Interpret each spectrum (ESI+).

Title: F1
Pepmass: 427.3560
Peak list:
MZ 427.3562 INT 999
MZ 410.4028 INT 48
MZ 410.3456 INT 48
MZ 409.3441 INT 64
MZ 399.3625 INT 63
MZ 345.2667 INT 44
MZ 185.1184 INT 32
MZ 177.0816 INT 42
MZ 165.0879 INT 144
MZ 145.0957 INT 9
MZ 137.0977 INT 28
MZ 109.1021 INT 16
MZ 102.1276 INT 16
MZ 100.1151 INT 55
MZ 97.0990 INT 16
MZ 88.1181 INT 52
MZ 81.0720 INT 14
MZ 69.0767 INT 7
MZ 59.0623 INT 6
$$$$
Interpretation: Best ion formula, uncertain: C29H47O2+. This scan alone may not settle the call. Eluted at 307 s.

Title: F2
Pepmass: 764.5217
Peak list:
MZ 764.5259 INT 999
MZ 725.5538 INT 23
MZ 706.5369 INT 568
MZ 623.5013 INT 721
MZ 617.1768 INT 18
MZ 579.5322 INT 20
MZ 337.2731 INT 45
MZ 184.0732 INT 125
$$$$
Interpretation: Ion formula C43H75NO8P+; adduct and structure open. Eluted at 365 s.

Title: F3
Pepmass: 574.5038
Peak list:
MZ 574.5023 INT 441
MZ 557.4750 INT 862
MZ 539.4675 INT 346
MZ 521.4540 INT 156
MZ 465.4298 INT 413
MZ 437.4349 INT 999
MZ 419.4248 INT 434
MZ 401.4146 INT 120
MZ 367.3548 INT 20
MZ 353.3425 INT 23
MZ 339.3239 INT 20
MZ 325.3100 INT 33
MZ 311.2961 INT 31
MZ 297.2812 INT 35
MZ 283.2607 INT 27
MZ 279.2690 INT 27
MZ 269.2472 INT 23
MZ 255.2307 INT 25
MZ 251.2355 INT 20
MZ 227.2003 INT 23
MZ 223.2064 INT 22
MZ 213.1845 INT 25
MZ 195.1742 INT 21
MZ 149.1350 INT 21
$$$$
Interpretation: Likely formula C33H64O6 ([M+NH4]+, ion C33H68NO6+). Confidence 0.84. Eluted at 252 s.
Peak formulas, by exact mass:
437.4349: C29H57O2+
465.4298: C30H57O3+
539.4675: C33H63O5+ (H2O + NH3 lost)
574.5023: precursor

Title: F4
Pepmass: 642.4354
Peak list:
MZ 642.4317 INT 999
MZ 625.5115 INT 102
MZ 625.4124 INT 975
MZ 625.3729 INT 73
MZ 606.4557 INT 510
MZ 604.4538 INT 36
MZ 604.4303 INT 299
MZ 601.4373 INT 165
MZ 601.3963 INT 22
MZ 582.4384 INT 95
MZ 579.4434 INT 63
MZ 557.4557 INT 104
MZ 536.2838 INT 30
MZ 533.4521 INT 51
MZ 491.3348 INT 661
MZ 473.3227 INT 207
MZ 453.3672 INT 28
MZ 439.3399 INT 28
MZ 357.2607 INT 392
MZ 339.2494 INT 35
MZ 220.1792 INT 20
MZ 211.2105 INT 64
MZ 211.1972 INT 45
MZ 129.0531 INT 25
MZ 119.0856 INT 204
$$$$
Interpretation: Precursor loses NH3 to 625.4124. Low-mass fragments fit 119.0856 C9H11+. Eluted at 257 s.

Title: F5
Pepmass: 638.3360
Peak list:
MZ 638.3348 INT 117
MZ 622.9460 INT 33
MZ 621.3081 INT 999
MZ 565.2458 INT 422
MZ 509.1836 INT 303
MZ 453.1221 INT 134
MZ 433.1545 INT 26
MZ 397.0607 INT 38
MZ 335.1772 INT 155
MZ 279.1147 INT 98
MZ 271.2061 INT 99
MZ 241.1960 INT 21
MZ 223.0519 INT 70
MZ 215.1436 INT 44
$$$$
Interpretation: Best ion formula, uncertain: C33H54NO7P2+. Confidence 0.59. Eluted at 284 s.
Peak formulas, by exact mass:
215.1436: C15H19O+
223.0519: C11H12O3P+
271.2061: C19H27O+
279.1147: C15H20O3P+
335.1772: C19H28O3P+
453.1221: C21H27O7P2+
509.1836: C25H35O7P2+
565.2458: C29H43O7P2+ (C4H11N lost)
621.3081: C33H51O7P2+ (NH3 lost)
638.3348: precursor
Structure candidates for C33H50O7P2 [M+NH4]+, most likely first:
CC(C)(C)c1ccc(OP2OCC3(CO2)COP(=O)(Oc2ccc(C(C)(C)C)cc2C(C)(C)C)OC3)c(C(C)(C)C)c1 (0.38)
other (0.62)

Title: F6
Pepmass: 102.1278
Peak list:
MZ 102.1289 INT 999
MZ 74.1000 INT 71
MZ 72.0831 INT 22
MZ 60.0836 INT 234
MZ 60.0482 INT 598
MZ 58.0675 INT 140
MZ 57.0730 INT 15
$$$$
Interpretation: Best ion formula, uncertain: C6H16N+. Eluted at 327 s.

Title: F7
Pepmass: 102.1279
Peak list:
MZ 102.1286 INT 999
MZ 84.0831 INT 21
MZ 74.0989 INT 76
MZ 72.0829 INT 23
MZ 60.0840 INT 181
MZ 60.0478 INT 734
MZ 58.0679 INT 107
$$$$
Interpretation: Best ion formula, uncertain: C6H16N+. Eluted at 296 s.

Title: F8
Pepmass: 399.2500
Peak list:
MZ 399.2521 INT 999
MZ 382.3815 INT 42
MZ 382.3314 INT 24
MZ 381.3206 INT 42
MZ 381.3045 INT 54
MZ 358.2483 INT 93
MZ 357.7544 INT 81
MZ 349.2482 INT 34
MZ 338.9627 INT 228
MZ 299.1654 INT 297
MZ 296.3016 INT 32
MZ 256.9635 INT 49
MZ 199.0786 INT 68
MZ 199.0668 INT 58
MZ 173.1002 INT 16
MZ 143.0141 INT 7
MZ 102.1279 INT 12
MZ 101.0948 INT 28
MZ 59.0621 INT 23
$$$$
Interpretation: Best ion formula, uncertain: C18H40O7P+. This scan alone may not settle the call. Eluted at 312 s.

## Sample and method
Organism or sample type: Homo sapiens
Method: positive mode
Material: postmortem serum
Clinical group: Sudden Infant Death Syndrome
Title: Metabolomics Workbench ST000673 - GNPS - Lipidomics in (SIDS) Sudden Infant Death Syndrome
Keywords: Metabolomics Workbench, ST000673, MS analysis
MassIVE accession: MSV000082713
